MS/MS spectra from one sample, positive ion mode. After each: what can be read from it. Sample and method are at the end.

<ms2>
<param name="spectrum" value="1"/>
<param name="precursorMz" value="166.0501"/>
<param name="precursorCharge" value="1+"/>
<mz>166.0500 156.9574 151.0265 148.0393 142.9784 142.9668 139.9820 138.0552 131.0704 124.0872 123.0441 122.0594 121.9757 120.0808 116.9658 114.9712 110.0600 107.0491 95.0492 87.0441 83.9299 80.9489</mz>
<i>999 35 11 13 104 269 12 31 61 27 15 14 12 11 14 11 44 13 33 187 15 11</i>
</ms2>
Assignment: Best ion formula, uncertain: C8H8NO3+. Eluted at 32 s.

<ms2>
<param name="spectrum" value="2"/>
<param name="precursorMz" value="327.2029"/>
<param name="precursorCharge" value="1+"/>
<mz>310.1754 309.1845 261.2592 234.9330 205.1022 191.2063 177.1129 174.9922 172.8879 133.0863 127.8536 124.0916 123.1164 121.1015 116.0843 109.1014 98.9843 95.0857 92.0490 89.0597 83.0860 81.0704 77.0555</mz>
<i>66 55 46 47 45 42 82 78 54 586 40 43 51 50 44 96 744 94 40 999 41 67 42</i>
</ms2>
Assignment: [M+H]+ of C14H30O8, probably heptaethylene glycol, OCCOCCOCCOCCOCCOCCOCCO. Likely class: Organooxygen compounds. This scan alone may not settle the call. (p = 0.84). Eluted at 33 s.
Possible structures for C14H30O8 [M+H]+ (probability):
  heptaethylene glycol, OCCOCCOCCOCCOCCOCCOCCO, p=0.84
  other, p=0.16
Fragment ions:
  81.0704 C6H9+
  83.0860 C6H11+
  89.0597 C4H9O2+ from *CCOCCO
  95.0857 C7H11+
  109.1014 C8H13+
  121.1015 C9H13+
  123.1164 C9H15+
  133.0863 C6H13O3+ from *CCOCCOCCO
  177.1129 C8H17O4+ from *CCOCCOCCOCCO

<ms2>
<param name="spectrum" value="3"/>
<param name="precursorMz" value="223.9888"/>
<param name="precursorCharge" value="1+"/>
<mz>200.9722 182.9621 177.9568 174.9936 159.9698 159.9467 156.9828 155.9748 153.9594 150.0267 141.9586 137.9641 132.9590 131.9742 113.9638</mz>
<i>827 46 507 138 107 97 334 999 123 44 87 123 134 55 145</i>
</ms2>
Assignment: Reads as inorganic or metal-containing ion. (p = 0.80). Eluted at 33 s.

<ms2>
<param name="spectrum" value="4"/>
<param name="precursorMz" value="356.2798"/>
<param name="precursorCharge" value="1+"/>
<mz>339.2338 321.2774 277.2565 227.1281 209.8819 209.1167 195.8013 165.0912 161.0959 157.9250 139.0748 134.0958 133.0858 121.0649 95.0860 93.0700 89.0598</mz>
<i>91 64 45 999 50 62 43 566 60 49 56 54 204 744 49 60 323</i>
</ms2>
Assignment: [M+NH4]+ of C20H34O4; a weak lead is CC(C)(C)CC(C)(C)c1ccc(OCCOCCOCCO)cc1 or something close to it. (p = 0.52). Eluted at 35 s.
Possible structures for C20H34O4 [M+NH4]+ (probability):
  CC(C)(C)CC(C)(C)c1ccc(OCCOCCOCCO)cc1, p=0.37
  CCCCCC(C)(C)c1ccc(OCCOCCOCCO)cc1, p=0.06
  other, p=0.57
Fragment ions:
  93.0700 C7H9+
  95.0860 C7H11+
  121.0649 C8H9O+
  139.0748 C8H11O2+
  161.0959 C11H13O+
  165.0912 C10H13O2+
  227.1281 C12H19O4+

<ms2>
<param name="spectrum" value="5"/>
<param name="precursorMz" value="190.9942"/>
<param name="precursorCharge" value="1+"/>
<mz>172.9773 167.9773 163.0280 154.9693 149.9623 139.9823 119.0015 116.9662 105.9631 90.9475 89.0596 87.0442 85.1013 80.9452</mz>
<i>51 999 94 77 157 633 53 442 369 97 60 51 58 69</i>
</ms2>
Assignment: Reads as inorganic or metal-containing ion. (p = 0.80). Eluted at 37 s.

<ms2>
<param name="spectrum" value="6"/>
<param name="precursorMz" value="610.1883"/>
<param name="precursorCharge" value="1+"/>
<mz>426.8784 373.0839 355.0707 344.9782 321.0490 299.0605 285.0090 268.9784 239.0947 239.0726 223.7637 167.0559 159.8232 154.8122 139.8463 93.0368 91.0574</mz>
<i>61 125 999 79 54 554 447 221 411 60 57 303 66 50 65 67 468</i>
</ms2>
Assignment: Reads as siloxane background ion. (p = 0.95). Eluted at 38 s.

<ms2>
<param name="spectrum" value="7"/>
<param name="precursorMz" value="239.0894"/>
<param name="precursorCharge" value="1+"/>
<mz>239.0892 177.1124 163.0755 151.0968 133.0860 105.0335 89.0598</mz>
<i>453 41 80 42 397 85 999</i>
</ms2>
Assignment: Tentatively Lactone G (AA-DEG), O=C1CCCCC(=O)OCCOCCO1 (C10H16O5, [M+Na]+). This ion alone may not settle the call. (p = 0.57). Eluted at 39 s.
Fragment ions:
  89.0598 C4H9O2+
  105.0335 C7H5O+
  133.0860 C6H13O3+
  151.0968 C6H15O4+
  163.0755 C10H11O2+
  239.0892 C10H16NaO5+ precursor

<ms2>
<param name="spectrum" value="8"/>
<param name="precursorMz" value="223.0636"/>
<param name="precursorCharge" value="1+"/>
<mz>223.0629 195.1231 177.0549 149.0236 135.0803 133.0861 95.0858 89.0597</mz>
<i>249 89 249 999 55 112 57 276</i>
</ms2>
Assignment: Small ions: 95.0858 C7H11+, 89.0597 C4H9O2+. Often a marker: 89.0597 (polyethylene glycol unit); isomers are possible. Eluted at 41 s.

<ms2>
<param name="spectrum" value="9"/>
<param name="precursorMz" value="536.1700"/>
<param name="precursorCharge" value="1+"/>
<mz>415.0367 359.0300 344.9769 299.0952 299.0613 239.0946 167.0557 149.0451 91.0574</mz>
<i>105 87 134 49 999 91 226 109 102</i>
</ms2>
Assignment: Reads as siloxane background ion. (p = 0.95). Eluted at 42 s.

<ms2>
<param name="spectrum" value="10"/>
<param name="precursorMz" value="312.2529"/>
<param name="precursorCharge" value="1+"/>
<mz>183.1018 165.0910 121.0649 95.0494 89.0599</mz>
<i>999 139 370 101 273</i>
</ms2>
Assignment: Tentatively NP-40, CC(C)(C)CC(C)(C)c1ccc(OCCOCCO)cc1 (C18H30O3, [M+NH4]+). (p = 0.61). Eluted at 45 s.
Possible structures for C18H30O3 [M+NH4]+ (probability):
  NP-40, CC(C)(C)CC(C)(C)c1ccc(OCCOCCO)cc1, p=0.61
  other, p=0.39
Fragment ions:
  95.0494 C6H7O+
  121.0649 C8H9O+
  165.0910 C10H13O2+
  183.1018 C10H15O3+

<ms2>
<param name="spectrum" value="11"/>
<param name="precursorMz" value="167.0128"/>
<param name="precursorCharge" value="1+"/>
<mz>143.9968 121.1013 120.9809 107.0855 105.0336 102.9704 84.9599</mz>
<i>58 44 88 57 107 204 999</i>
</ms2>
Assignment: Reads as inorganic or metal-containing ion. (p = 0.80). Eluted at 48 s.

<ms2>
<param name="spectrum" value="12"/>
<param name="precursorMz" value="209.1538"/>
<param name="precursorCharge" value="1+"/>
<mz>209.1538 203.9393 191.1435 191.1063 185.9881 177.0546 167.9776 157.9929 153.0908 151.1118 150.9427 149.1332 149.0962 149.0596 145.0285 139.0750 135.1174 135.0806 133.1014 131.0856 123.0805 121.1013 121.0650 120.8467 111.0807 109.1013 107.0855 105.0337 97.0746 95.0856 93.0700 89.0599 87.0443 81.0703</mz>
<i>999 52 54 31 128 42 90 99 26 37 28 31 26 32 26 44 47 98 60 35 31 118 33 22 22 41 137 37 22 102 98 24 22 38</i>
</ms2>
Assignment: Likely formula C13H20O2 ([M+H]+, ion C13H21O2+). (p = 0.85). Eluted at 49 s.
Possible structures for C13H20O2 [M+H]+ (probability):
  CC(=O)C=CC12OC1(C)CCCC2(C)C, p=0.17
  other, p=0.83
Fragment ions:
  81.0703 C6H9+
  87.0443 C4H7O2+
  93.0700 C7H9+
  95.0856 C7H11+
  105.0337 C7H5O+
  107.0855 C8H11+
  109.1013 C8H13+
  111.0807 C7H11O+
  121.0650 C8H9O+
  121.1013 C9H13+
  123.0805 C8H11O+
  131.0856 C10H11+
  133.1014 C10H13+
  135.0806 C9H11O+
  135.1174 C10H15+
  139.0750 C8H11O2+
  149.0962 C10H13O+
  149.1332 C11H17+
  151.1118 C10H15O+
  153.0908 C9H13O2+
  191.1435 C13H19O+
  209.1538 C13H21O2+ precursor

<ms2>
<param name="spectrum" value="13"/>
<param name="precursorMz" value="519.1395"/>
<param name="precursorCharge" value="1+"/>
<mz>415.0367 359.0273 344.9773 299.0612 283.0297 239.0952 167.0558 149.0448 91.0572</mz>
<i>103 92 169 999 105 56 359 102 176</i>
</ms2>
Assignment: Reads as siloxane background ion. (p = 0.95). Eluted at 50 s.

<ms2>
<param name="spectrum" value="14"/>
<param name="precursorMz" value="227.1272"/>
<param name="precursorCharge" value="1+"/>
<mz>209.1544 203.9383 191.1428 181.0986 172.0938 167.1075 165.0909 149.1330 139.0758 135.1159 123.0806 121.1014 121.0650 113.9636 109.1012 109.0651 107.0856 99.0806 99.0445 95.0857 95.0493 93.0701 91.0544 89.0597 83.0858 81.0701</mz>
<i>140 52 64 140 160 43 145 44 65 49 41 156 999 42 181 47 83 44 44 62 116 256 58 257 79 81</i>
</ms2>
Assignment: Likely formula C12H18O4 ([M+H]+, ion C12H19O4+). (p = 0.78). Eluted at 51 s.
Possible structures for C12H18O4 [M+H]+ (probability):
  2-[2-(2-phenoxyethoxy)ethoxy]ethanol, OCCOCCOCCOc1ccccc1, p=0.33
  other, p=0.67
Fragment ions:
  81.0701 C6H9+
  83.0858 C6H11+
  89.0597 C4H9O2+
  91.0544 C7H7+
  93.0701 C7H9+
  95.0493 C6H7O+
  95.0857 C7H11+
  99.0445 C5H7O2+
  99.0806 C6H11O+
  107.0856 C8H11+
  109.0651 C7H9O+
  109.1012 C8H13+
  121.0650 C8H9O+
  121.1014 C9H13+
  123.0806 C8H11O+
  135.1159 C10H15+
  139.0758 C8H11O2+
  149.1330 C11H17+
  165.0909 C10H13O2+
  167.1075 C10H15O2+

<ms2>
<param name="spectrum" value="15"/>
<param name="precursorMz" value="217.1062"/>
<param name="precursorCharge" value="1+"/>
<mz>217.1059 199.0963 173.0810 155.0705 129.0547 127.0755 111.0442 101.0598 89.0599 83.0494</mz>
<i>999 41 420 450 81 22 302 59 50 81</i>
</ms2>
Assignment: [M+H]+ of C10H16O5; a weak lead is Lactone G (AA-DEG), O=C1CCCCC(=O)OCCOCCO1 or something close to it. (p = 0.62). Eluted at 53 s.
Possible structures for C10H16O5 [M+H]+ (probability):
  Lactone G (AA-DEG), O=C1CCCCC(=O)OCCOCCO1, p=0.48
  other, p=0.52
Fragment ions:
  83.0494 C5H7O+
  89.0599 C4H9O2+
  101.0598 C5H9O2+
  111.0442 C6H7O2+
  127.0755 C7H11O2+
  129.0547 C6H9O3+
  155.0705 C8H11O3+
  173.0810 C8H13O4+
  199.0963 C10H15O4+
  217.1059 C10H17O5+ precursor

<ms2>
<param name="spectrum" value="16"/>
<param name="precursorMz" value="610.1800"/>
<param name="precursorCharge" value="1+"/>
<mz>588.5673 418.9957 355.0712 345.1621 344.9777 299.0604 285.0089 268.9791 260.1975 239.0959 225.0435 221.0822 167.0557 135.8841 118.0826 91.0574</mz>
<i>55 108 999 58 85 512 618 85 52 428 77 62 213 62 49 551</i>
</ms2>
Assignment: Reads as siloxane background ion. (p = 0.95). Eluted at 55 s.

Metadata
Acquired on: Q-Exactive
Run type: blank
Project: Methylobacter Natural Product Discovery
